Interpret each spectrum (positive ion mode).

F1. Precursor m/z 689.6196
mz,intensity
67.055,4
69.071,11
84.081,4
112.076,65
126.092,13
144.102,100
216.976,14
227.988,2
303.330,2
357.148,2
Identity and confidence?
Fragments with one fitting formula: 144.102 C7H14NO2+, 126.092 C7H12NO+, 112.076 C6H10NO+, 69.071 C5H9+. Tentative formulas, best first: C43H81N2O4+ (70% of fragment height). The first would be C43H80N2O4 as [M+H]+. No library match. Eluted at 751 s.

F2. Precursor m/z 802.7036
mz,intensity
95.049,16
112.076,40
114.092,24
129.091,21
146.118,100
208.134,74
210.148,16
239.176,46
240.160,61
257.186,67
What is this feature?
Fragments with one fitting formula: 146.118 C7H16NO2+, 129.091 C7H13O2+, 114.092 C6H12NO+, 112.076 C6H10NO+, 95.049 C6H7O+. Formula: undetermined. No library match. Eluted at 734 s.

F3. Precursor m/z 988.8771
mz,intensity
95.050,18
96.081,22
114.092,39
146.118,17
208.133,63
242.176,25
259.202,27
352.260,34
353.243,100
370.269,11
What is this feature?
Fragments with one fitting formula: 146.118 C7H16NO2+, 114.092 C6H12NO+, 96.081 C6H10N+, 95.050 C6H7O+. Formula: undetermined. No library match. Eluted at 741 s.

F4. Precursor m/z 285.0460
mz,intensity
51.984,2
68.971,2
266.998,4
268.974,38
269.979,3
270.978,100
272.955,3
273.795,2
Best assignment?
Likely inorganic or metal-containing ion. (p = 0.80). Eluted at 892 s.

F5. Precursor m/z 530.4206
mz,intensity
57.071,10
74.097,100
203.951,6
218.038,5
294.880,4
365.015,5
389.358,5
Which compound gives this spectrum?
Best ion formula, uncertain: C33H56NO4+. (p = 0.68). Eluted at 654 s.

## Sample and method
Source given for the study: environmental samples
Mass spectrometer: Q Exactive HF
Study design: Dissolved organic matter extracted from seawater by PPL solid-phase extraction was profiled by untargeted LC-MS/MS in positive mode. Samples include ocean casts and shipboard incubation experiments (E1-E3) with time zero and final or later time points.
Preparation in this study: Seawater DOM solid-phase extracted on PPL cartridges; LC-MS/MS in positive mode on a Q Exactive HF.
Setting: ocean cast 12
Method: LC-MS/MS positive mode, Q Exactive HF
Extract: PPL solid-phase extraction
Material: seawater dissolved organic matter
Data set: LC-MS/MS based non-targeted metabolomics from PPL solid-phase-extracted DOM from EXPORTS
Keywords: DOM, LC-MS/MS
